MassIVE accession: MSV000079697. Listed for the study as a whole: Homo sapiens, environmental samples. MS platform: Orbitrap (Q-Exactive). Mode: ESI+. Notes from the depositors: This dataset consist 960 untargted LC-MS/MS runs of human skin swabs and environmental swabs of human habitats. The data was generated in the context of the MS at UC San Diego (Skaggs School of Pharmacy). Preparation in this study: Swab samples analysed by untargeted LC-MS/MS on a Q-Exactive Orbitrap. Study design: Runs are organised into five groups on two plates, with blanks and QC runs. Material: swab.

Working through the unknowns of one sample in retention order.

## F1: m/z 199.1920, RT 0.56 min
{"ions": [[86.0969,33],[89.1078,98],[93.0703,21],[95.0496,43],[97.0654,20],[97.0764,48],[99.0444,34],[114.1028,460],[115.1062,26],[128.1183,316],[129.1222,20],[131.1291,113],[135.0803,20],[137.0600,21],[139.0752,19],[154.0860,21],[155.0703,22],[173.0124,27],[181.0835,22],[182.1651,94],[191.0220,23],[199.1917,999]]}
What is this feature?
C10H23N4+; most likely C10H22N4 as [M+H]+. No structure assigned. Estimated probability 0.83.
Peak formulas, by exact mass: 86.0969 C5H12N+; 89.1078 C4H13N2+; 93.0703 C7H9+; 97.0764 C5H9N2+; 114.1028 C5H12N3+ loss of C5H11N; 128.1183 C6H14N3+ loss of C4H9N; 131.1291 C5H15N4+ loss of C5H8; 182.1651 C10H20N3+ loss of NH3; 199.1917 C10H23N4+ (precursor)

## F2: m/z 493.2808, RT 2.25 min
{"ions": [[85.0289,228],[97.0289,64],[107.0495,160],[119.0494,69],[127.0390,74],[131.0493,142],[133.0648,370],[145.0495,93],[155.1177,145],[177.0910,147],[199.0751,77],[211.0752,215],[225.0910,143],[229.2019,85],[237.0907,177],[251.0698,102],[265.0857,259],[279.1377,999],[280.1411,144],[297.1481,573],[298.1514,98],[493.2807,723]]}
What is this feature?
Best ion formula, uncertain: C28H37N4O4+. The call may need more than this one scan. Estimated probability 0.62.
Ranked candidates for C28H36N4O4 [M+H]+: 22% O=C1C2c3cc(ccc3OC2c2ccc(O)cc2)C2CC(O)=NCCCN1CCCCNCCCN2; 5% O=C1CC2NCCCNCCCCN(CCCN1)C(=O)C=Cc1ccc(O)c(c1)Oc1ccc2cc1; 3% O=C1CC2NCCCNCCCCN(CCCN1)C(=O)C1c3c(cccc32)OC1c1ccc(O)cc1; 70% something else
Peak formulas, by exact mass: 85.0289 C4H5O2+; 97.0289 C5H5O2+; 107.0495 C7H7O+; 119.0494 C8H7O+; 127.0390 C6H7O3+; 131.0493 C9H7O+; 133.0648 C9H9O+; 145.0495 C6H9O4+; 155.1177 C8H15N2O+; 177.0910 C11H13O2+; 199.0751 C13H11O2+; 211.0752 C14H11O2+; 225.0910 C15H13O2+; 229.2019 C11H25N4O+; 237.0907 C16H13O2+; 251.0698 C16H11O3+; 265.0857 C17H13O3+; 279.1377 C19H19O2+; 297.1481 C19H21O3+; 493.2807 C28H37N4O4+ (precursor)

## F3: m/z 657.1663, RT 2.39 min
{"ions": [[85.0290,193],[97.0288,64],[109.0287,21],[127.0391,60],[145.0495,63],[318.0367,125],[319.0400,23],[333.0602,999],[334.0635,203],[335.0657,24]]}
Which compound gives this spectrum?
[M+H]+ of C28H32O18; a weak lead is COc1c(OC2OC(CO)C(O)C(O)C2O)cc2oc(-c3ccc(O)c(O)c3)c(OC3OC(CO)C(O)C(O)C3O)c(=O)c2c1O or something close to it. Class: Flavonoids. Estimated probability 0.52.
Peak formulas, by exact mass: 85.0290 C4H5O2+; 97.0288 C5H5O2+; 127.0391 C6H7O3+; 145.0495 C6H9O4+; 318.0367 C15H10O8+•; 333.0602 C16H13O8+

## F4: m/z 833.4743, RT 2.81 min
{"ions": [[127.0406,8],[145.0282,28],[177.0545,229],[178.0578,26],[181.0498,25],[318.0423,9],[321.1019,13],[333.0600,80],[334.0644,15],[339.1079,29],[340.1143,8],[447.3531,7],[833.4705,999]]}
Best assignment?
Best ion formula, uncertain: C36H74NaO19+. Another ion of the same compound would help confirm this. Estimated probability 0.65.
Peak formulas, by exact mass: 145.0282 C9H5O2+; 177.0545 C10H9O3+; 181.0498 C9H9O4+; 321.1019 C9H21O12+; 339.1079 C16H19O8+; 833.4705 C36H74NaO19+ (precursor)

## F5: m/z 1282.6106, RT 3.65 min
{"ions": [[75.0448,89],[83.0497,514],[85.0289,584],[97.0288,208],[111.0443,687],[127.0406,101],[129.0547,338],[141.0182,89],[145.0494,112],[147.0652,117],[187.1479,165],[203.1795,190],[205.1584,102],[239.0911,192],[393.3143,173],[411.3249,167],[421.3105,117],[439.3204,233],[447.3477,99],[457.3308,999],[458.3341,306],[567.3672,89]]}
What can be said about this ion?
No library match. Formula: undetermined. Fragments with one fitting formula: 111.0443 C6H7O2+, 97.0288 C5H5O2+, 85.0289 C4H5O2+, 83.0497 C5H7O+, 75.0448 C3H7O2+.

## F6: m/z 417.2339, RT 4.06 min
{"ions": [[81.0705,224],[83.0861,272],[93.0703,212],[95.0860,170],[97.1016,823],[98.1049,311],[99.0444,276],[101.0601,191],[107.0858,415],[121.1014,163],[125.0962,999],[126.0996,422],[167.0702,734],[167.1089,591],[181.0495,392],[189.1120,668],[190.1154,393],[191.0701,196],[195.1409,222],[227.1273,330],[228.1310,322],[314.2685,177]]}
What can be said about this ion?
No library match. Formula: undetermined. Fragments with one fitting formula: 121.1014 C9H13+, 107.0858 C8H11+, 101.0601 C5H9O2+, 99.0444 C5H7O2+, 97.1016 C7H13+, 95.0860 C7H11+, 93.0703 C7H9+, 83.0861 C6H11+, 81.0705 C6H9+.

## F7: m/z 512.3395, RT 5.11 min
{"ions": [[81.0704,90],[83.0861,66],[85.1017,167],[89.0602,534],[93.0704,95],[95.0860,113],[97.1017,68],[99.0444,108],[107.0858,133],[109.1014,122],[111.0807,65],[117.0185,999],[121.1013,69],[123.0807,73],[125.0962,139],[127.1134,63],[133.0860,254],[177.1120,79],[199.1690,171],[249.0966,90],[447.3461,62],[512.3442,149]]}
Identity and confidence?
Best ion formula, uncertain: C24H50NO10+. Estimated probability 0.56.
Ranked candidates for C24H46O10 [M+NH4]+: 15% CCCCCCCCCCOCCOCCOCCOCCOCCOCCOC(=O)C(=O)O (in silico); 85% something else
Peak formulas, by exact mass: 81.0704 C6H9+; 83.0861 C6H11+; 85.1017 C6H13+; 89.0602 C4H9O2+; 93.0704 C7H9+; 95.0860 C7H11+; 97.1017 C7H13+; 99.0444 C5H7O2+; 107.0858 C8H11+; 109.1014 C8H13+; 111.0807 C7H11O+; 117.0185 C4H5O4+; 121.1013 C9H13+; 123.0807 C8H11O+; 125.0962 C8H13O+; 133.0860 C6H13O3+; 177.1120 C8H17O4+; 199.1690 C12H23O2+; 249.0966 C10H17O7+; 512.3442 C24H50NO10+ (precursor)

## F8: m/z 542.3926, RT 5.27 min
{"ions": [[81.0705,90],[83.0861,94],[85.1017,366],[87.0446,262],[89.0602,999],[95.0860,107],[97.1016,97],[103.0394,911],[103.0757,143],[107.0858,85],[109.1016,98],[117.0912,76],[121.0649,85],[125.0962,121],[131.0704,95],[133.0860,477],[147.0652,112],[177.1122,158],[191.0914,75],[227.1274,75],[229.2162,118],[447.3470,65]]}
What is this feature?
[M+NH4]+ of C26H52O10; a weak lead is CCCCCCCCCCOCCOCCOCCOCCOCCOCCOCCOCC(=O)O or something close to it. Estimated probability 0.59.
Ranked candidates for C26H52O10 [M+NH4]+: 59% CCCCCCCCCCOCCOCCOCCOCCOCCOCCOCCOCC(=O)O; 41% something else
Peak formulas, by exact mass: 81.0705 C6H9+; 83.0861 C6H11+; 85.1017 C6H13+; 87.0446 C4H7O2+; 89.0602 C4H9O2+; 95.0860 C7H11+; 97.1016 C7H13+; 103.0394 C4H7O3+; 103.0757 C5H11O2+; 107.0858 C8H11+; 109.1016 C8H13+; 117.0912 C6H13O2+; 121.0649 C8H9O+; 125.0962 C8H13O+; 131.0704 C6H11O3+; 133.0860 C6H13O3+; 147.0652 C6H11O4+; 177.1122 C8H17O4+; 191.0914 C8H15O5+; 227.1274 C12H19O4+; 229.2162 C14H29O2+
